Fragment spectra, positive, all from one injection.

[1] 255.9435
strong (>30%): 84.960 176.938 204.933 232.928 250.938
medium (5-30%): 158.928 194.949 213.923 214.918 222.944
Likely inorganic or metal-containing ion. Confidence 0.80. Eluted at 491 s.

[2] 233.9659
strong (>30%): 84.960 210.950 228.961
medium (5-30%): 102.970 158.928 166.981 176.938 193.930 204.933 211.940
Likely inorganic or metal-containing ion. Confidence 0.80. Eluted at 492 s.

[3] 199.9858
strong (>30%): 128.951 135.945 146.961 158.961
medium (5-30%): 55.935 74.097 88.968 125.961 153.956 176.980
Likely inorganic or metal-containing ion. Confidence 0.80. Eluted at 492 s.

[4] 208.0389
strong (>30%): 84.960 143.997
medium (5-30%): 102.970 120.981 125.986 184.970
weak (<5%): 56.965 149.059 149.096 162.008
Likely calcium adduct ion: CaC7H10N3O2+. Confidence 0.80. Eluted at 492 s.

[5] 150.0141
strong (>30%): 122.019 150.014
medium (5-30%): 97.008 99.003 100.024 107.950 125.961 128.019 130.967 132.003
Precursor loses H2O to 132.003, CO to 122.019. Eluted at 493 s.

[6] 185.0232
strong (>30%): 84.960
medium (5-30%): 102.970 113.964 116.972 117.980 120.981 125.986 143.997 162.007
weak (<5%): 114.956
Likely inorganic or metal-containing ion. Confidence 0.80. Eluted at 494 s.

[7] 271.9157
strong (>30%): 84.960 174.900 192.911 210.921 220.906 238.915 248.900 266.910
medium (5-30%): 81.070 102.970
Likely inorganic or metal-containing ion. Confidence 0.80. Eluted at 498 s.

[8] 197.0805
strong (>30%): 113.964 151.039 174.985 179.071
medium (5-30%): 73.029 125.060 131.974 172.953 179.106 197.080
Ion formula probably C10H13O4+. Eluted at 499 s.

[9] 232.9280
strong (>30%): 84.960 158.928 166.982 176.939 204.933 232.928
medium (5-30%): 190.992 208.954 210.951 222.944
Likely inorganic or metal-containing ion. Confidence 0.80. Eluted at 500 s.

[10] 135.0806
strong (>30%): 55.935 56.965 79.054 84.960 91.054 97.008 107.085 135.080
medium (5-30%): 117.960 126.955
The ion is C9H11O+. Eluted at 501 s.

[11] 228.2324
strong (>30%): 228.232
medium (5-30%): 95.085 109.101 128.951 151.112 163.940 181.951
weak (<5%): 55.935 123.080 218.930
The ion is C14H30NO+. A better scan would help confirm this. Eluted at 502 s.

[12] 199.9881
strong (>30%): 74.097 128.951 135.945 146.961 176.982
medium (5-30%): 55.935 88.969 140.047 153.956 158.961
Likely inorganic or metal-containing ion. Confidence 0.80. Eluted at 503 s.

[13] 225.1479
strong (>30%): 99.044 [C5H7O2+] 119.086 [C9H11+] 155.975 156.976 161.970 162.007 184.970 207.100 207.138 [C13H19O2+] 225.148 [precursor]
Ion C13H21O3+, likely [M+H]+ of C13H20O3; structure open. Confidence 0.76. Eluted at 503 s.

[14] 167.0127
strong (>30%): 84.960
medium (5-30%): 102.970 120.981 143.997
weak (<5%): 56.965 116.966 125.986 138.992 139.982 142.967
Likely inorganic or metal-containing ion. Confidence 0.80. Eluted at 504 s.

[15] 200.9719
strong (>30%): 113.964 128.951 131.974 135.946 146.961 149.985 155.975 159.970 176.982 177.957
Likely iron adduct ion: FeC5H7NO4+. A better scan would help confirm this. Confidence 0.95. Eluted at 504 s.

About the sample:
Source: Homo sapiens
MS platform: Q Exactive
Study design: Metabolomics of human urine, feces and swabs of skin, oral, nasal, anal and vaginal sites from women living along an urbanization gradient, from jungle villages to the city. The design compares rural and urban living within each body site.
Clinical group: healthy
Method: C18 positive ESI, Q Exactive
Material: anal region
Extract: ethanol-water (9:1)
Study: Amerindians UrbanizationGradient
MassIVE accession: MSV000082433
